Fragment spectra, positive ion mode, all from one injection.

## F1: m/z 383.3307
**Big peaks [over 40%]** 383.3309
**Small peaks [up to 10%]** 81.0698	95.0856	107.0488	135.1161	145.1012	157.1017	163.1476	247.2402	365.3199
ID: Ion C27H43O+, likely [M+H]+ of C27H42O; structure open. Likely class: Steroids and steroid derivatives. Elutes at 23.9 min.
Ranked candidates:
3,5-cholestadien-7-one, CC(C)CCCC(C)C1CCC2C3C(=O)C=C4C=CCCC4(C)C3CCC12C as [M+H]+, p=51%
CC(C)CCCC(C)C1CCC2C3=CC=C4CC(=O)CCC4(C)C3CCC21C as [M+H]+, p=13%
7-Oxocholesterol, CC(C)CCCC(C)C1CCC2C3C(=O)C=C4CC(O)CCC4(C)C3CCC12C as [M+H-H2O]+, p=4%
CC(C)CCCC(C)C1CCC2C3C(C=O)=C4C=CCCC4(C)C3CCC12C as [M+H]+, p=4%
other, p=28%
Peak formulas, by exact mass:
81.0698 C6H9+
95.0856 C7H11+
107.0488 C7H7O+
135.1161 C10H15+
145.1012 C11H13+
157.1017 C12H13+
163.1476 C12H19+
365.3199 C27H41+ loss of H2O
383.3309 C27H43O+ precursor

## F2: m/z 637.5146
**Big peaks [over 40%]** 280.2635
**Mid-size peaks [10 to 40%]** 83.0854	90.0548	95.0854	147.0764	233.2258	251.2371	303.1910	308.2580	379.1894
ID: Ion formula probably C37H69N2O6+. Elutes at 23.9 min.
Peak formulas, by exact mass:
83.0854 C6H11+
90.0548 C3H8NO2+
95.0854 C7H11+
147.0764 C5H11N2O3+
233.2258 C17H29+
251.2371 C17H31O+
280.2635 C18H34NO+
303.1910 C14H27N2O5+
308.2580 C19H34NO2+

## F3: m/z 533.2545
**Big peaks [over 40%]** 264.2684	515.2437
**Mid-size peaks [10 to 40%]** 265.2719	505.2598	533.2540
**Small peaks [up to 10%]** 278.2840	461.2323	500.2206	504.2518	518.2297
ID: Ion formula probably C33H33N4O3+. Elutes at 24.0 min.
Ranked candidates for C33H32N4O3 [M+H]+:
C=CC1=C(C)C2=NC1=CC1=NC(=CC3=C(C)C4=C(O)C5(O)C(=O)CCC6C(=C5C4=N3)NC(=C2)C6C)C(CC)=C1C, p=13%
other, p=87%
Peak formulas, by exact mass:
505.2598 C32H33N4O2+ loss of CO
515.2437 C33H31N4O2+ loss of H2O
533.2540 C33H33N4O3+ precursor

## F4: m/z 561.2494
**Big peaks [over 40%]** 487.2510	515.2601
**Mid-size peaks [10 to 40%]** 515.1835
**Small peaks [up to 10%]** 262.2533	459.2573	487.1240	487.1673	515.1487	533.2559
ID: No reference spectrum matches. Candidate ion formulas, none certain: C28H42NaO8S+ 0.14. Elutes at 24.0 min.

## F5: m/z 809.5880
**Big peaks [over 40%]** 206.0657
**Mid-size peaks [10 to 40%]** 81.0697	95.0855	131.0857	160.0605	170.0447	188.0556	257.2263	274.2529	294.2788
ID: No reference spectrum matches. Formula: undetermined. By mass alone: 170.0447 C7H8NO4+, 160.0605 C6H10NO4+, 131.0857 C10H11+, 95.0855 C7H11+, 81.0697 C6H9+. Elutes at 24.1 min.

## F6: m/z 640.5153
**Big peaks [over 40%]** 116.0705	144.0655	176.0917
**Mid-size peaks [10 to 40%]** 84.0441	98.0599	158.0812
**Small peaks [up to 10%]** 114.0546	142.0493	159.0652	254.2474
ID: Ion C37H70NO7+, likely [M+H]+ of C37H69NO7; structure open. Elutes at 24.3 min.
Peak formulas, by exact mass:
84.0441 C4H6NO+
98.0599 C5H8NO+
114.0546 C5H8NO2+
116.0705 C5H10NO2+
142.0493 C6H8NO3+
144.0655 C6H10NO3+
158.0812 C7H12NO3+
159.0652 C7H11O4+
176.0917 C7H14NO4+
254.2474 C16H32NO+

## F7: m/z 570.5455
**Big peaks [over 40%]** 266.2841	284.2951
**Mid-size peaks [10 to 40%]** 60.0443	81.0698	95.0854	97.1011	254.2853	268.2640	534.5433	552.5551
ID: Tentatively the lipid Cer 35:0;O3 (C35H71NO4, [M+H]+). Elutes at 24.4 min.
Peak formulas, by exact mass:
60.0443 C2H6NO+
81.0698 C6H9+
95.0854 C7H11+
97.1011 C7H13+
266.2841 C18H36N+
268.2640 C17H34NO+
284.2951 C18H38NO+

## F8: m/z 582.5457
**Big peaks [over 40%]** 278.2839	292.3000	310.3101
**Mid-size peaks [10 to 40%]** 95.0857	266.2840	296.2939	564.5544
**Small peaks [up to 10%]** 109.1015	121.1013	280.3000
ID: Ion C36H72NO4+, likely [M+H]+ of C36H71NO4; structure open. Elutes at 24.5 min.
Peak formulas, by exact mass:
95.0857 C7H11+
109.1015 C8H13+
121.1013 C9H13+
266.2840 C18H36N+
278.2839 C19H36N+
280.3000 C19H38N+
292.3000 C20H38N+
296.2939 C19H38NO+
310.3101 C20H40NO+

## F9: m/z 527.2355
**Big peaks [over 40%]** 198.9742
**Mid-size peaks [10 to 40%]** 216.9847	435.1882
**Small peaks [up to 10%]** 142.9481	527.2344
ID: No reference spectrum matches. Candidate ion formulas, none certain: C26H36N2NaO8+ 0.19; C24H39N4O5S2+ 0.16. Elutes at 24.8 min.

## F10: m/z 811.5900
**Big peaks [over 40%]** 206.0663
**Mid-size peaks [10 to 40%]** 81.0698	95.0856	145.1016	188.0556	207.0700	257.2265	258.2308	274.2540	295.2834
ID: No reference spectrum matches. Formula: undetermined. By mass alone: 145.1016 C11H13+, 95.0856 C7H11+, 81.0698 C6H9+. Elutes at 24.9 min.

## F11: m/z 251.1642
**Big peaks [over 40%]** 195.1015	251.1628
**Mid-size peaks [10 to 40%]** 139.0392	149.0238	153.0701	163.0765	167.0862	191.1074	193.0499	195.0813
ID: Ion C15H23O3+, likely [M+H]+ of C15H22O3; structure open. Elutes at 25.2 min.
Peak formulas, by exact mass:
139.0392 C7H7O3+ loss of C8H16
153.0701 C12H9+ loss of C3H14O3
167.0862 C13H11+ loss of C2H12O3
191.1074 C12H15O2+ loss of C3H8O
195.1015 C11H15O3+ loss of C4H8
251.1628 C15H23O3+ precursor

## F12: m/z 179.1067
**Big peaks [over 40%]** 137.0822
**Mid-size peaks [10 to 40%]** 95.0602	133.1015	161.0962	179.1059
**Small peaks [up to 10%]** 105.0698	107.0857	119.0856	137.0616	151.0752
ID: The ion is C11H15O2+. Much of the strong signal is not assigned to this ion. Elutes at 25.8 min.

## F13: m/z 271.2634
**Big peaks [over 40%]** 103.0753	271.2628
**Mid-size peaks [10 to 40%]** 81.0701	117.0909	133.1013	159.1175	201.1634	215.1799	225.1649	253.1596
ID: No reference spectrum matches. Candidate ion formulas, none certain: C17H35O2+ 0.39. By mass alone: 117.0909 C6H13O2+, 103.0753 C5H11O2+. Elutes at 26.2 min.

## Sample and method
Source given for the study: environmental samples
Mass spectrometer: Q Exactive
Study design: Marine mesocosm experiment with a phytoplankton bloom, sampling dissolved organic matter, total organic matter, sea surface microlayer and filters over about six weeks. Runs are dated daily, so the design is a time course across sample types.
Preparation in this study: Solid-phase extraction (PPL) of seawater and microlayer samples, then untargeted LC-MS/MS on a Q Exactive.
Setting: seaspray mesocosm
Extract: solid-phase extraction (PPL)
Material: total organic matter
Dataset: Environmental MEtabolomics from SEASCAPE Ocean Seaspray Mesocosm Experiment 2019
